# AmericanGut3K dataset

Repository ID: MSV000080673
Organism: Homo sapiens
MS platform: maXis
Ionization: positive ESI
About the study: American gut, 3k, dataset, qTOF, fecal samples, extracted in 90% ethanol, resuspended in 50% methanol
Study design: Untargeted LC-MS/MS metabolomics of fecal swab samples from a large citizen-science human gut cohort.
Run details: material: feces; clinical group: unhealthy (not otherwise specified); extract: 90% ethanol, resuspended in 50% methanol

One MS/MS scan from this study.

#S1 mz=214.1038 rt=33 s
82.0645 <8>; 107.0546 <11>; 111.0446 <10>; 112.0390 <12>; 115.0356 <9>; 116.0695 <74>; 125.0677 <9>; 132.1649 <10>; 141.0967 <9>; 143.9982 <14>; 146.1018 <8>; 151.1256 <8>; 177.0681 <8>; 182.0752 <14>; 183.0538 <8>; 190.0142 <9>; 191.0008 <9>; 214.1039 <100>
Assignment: Not annotated.
